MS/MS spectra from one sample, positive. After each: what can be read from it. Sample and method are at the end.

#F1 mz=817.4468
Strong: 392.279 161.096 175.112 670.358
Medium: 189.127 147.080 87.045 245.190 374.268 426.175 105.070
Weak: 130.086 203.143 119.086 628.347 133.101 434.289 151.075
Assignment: By mass alone: 105.070 C8H9+, 87.045 C4H7O2+. No confident formula. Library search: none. RT 366 s.

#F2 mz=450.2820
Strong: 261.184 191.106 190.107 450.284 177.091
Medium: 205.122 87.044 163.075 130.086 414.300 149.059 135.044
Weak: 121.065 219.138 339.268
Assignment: By mass alone: 130.086 C6H12NO2+, 87.044 C4H7O2+. Tentative formulas, best first: C23H41NNaO6+, score 0.09. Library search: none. RT 371 s.

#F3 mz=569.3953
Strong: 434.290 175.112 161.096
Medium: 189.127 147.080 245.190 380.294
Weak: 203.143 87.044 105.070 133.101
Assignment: By mass alone: 161.096 C11H13O+. Tentative formulas, best first: C34H53N2O5+, score 0.33. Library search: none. RT 369 s.

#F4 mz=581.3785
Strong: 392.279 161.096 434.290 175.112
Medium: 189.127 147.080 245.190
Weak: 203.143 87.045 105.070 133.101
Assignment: Tentative formulas, best first: C31H53N2O8+, score 0.22. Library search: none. RT 368 s.

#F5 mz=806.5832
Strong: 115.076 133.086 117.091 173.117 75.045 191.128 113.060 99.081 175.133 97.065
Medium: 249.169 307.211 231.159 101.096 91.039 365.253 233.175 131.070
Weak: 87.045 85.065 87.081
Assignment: C39H84NO15+; most likely C39H80O15 as [M+NH4]+. No structure assigned. Confidence 0.75. RT 367 s.
Peak assignments: 365.253 C18H37O7+; 307.211 C15H31O6+; 249.169 C12H25O5+; 233.175 C12H25O4+; 231.159 C12H23O4+; 191.128 C9H19O4+; 175.133 C9H19O3+; 173.117 C9H17O3+; 133.086 C6H13O3+; 131.070 C6H11O3+; 117.091 C6H13O2+; 115.076 C6H11O2+; 113.060 C6H9O2+; 101.096 C6H13O+; 99.081 C6H11O+; 97.065 C6H9O+; 91.039 C3H7O3+; 87.045 C4H7O2+; 75.045 C3H7O2+

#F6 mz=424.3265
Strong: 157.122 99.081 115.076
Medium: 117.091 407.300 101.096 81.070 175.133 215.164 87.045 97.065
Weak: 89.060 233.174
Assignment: Tentatively C=CCOCC(C)OCC(C)OCC(C)OCC(C)OCC(C)OCC(C)O (C21H42O7, [M+NH4]+). Class: Organooxygen compounds. Confidence 0.62. RT 370 s.
Chance of each structure for C21H42O7 [M+NH4]+: C=CCOCC(C)OCC(C)OCC(C)OCC(C)OCC(C)OCC(C)O 62%; other 38%
Peak assignments: 407.300 C21H43O7+ (NH3 lost); 215.164 C12H23O3+; 175.133 C9H19O3+; 157.122 C9H17O2+; 117.091 C6H13O2+; 115.076 C6H11O2+; 101.096 C6H13O+; 99.081 C6H11O+; 97.065 C6H9O+; 89.060 C4H9O2+; 87.045 C4H7O2+; 81.070 C6H9+

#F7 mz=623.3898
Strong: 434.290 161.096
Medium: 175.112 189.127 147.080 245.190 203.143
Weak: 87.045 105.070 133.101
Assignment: Tentative formulas, best first: C33H55N2O9+, score 0.48. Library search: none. RT 366 s.

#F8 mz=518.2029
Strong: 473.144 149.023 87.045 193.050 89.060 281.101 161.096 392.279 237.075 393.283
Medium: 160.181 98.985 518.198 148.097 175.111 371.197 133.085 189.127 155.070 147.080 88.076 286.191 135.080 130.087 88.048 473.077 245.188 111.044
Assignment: By mass alone: 160.181 C8H22N3+, 155.070 C8H11O3+, 148.097 C6H14NO3+, 135.080 C9H11O+, 130.087 C6H12NO2+, 111.044 C6H7O2+, 89.060 C4H9O2+, 88.076 C4H10NO+, 87.045 C4H7O2+. No confident formula. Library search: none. RT 373 s.

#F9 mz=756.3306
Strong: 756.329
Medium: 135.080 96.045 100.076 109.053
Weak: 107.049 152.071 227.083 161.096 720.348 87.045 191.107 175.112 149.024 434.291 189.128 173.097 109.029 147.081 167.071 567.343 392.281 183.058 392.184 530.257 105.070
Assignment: Tentative formulas, best first: C36H51N3NaO13+, score 0.57. The first would be C36H51N3O13 as [M+Na]+. Under C36H51N3NaO13+: fragments: 434.291 C25H40NO5+, 392.281 C23H38NO4+, 191.107 C12H15O2+, 189.128 C13H17O+, 175.112 C12H15O+, 173.097 C12H13O+, 167.071 C9H11O3+, 161.096 C11H13O+, 152.071 C8H10NO2+, 149.024 C8H5O3+, 147.081 C10H11O+, 135.080 C9H11O+, 109.029 C6H5O2+, 107.049 C7H7O+, 100.076 C5H10NO+, 96.045 C5H6NO+, 87.045 C4H7O2+. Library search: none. RT 368 s.

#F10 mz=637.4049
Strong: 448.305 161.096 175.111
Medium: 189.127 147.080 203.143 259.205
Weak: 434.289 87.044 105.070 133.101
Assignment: Tentative formulas, best first: C34H57N2O9+, score 0.37; C32H62O10P+, score 0.09. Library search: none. RT 368 s.

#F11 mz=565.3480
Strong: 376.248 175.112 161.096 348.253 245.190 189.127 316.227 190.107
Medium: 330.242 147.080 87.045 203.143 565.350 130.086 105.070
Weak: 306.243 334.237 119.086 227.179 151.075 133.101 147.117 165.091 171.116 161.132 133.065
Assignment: Tentative formulas, best first: C30H49N2O8+, score 0.60. Under C30H49N2O8+: peaks explained: 376.248 C22H34NO4+, 348.253 C21H34NO3+, 334.237 C20H32NO3+, 330.242 C21H32NO2+, 316.227 C20H30NO2+, 306.243 C19H32NO2+, 245.190 C17H25O+, 227.179 C17H23+, 203.143 C14H19O+, 190.107 C8H16NO4+, 189.127 C13H17O+, 175.112 C12H15O+, 161.096 C11H13O+, 151.075 C9H11O2+, 147.080 C10H11O+, 133.101 C10H13+, 130.086 C6H12NO2+, 119.086 C9H11+, 105.070 C8H9+, 87.045 C4H7O2+. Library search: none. RT 365 s.

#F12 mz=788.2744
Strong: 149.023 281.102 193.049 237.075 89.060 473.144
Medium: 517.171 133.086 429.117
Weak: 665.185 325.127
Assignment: C38H46NO17+; most likely C38H42O17 as [M+NH4]+. No structure assigned. Confidence 0.84. RT 367 s.
Peak assignments: 517.171 C26H29O11+; 473.144 C24H25O10+; 429.117 C22H21O9+; 281.102 C14H17O6+; 237.075 C12H13O5+; 193.049 C10H9O4+; 149.023 C8H5O3+; 133.086 C6H13O3+; 89.060 C4H9O2+

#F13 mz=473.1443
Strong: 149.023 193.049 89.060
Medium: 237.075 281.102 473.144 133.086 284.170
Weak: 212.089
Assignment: [M+H]+ of C24H24O10; a weak lead is O=C1OCCOCCOC(=O)c2ccccc2C(=O)OCCOCCOC(=O)c2ccccc21 or something close to it. Confidence 0.51. RT 372 s.
Chance of each structure for C24H24O10 [M+H]+: O=C1OCCOCCOC(=O)c2ccccc2C(=O)OCCOCCOC(=O)c2ccccc21 26%; O=C1OCCOCCOC(=O)c2ccc(cc2)C(=O)OCCOCCOC(=O)c2ccc1cc2 10%; other 64%
Peak assignments: 473.144 C24H25O10+ (precursor); 281.102 C14H17O6+ (C10H8O4 lost); 237.075 C12H13O5+; 193.049 C10H9O4+; 149.023 C8H5O3+; 133.086 C6H13O3+; 89.060 C4H9O2+

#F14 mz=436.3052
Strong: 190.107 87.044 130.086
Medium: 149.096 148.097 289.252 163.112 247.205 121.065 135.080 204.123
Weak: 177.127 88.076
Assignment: Best ion formula, uncertain: C25H42NO5+. A better scan would help confirm this. Confidence 0.79. RT 371 s.
Peak assignments: 289.252 C20H33O+ (C5H9NO4 lost); 247.205 C17H27O+ (C8H15NO4 lost); 204.123 C9H18NO4+; 190.107 C8H16NO4+; 163.112 C11H15O+; 149.096 C10H13O+; 148.097 C6H14NO3+; 135.080 C9H11O+; 130.086 C6H12NO2+; 121.065 C8H9O+; 87.044 C4H7O2+

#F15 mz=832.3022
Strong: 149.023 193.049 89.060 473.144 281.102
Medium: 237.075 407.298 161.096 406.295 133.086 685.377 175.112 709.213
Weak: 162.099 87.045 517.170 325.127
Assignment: C40H50NO18+; most likely C40H46O18 as [M+NH4]+. No structure assigned. Confidence 0.81. RT 371 s.
Chance of each structure for C40H46O18 [M+NH4]+: O=C(OCCOCCO)c1ccc(C(=O)OCCOCCOC(=O)c2ccc(C(=O)OCCOCCOC(=O)c3ccc(C(=O)OCCOCCO)cc3)cc2)cc1 10%; O=C(OCCOCCO)c1ccccc1C(=O)OCCOCCOC(=O)c1ccccc1C(=O)OCCOCCOC(=O)c1ccccc1C(=O)OCCOCCO (in silico) 6%; O=C(OCCOCCOCCO)c1ccccc1C(=O)OCCOC(=O)c1ccccc1C(=O)OCCOC(=O)c1ccccc1C(=O)OCCOCCOCCO (in silico) 3%; other 81%
Peak assignments: 517.170 C26H29O11+; 473.144 C24H25O10+; 406.295 C24H40NO4+; 281.102 C14H17O6+; 237.075 C12H13O5+; 193.049 C10H9O4+; 175.112 C12H15O+; 161.096 C11H13O+; 149.023 C8H5O3+; 133.086 C6H13O3+; 89.060 C4H9O2+; 87.045 C4H7O2+

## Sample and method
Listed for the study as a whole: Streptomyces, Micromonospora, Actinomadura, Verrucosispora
MS platform: Q Exactive
Medium: medium A1
Time: 7 days
Strain: PTE-005
Method: Q Exactive, C18, positive mode
Material: bacterial culture crude extract
Extract: ethyl acetate
Dataset: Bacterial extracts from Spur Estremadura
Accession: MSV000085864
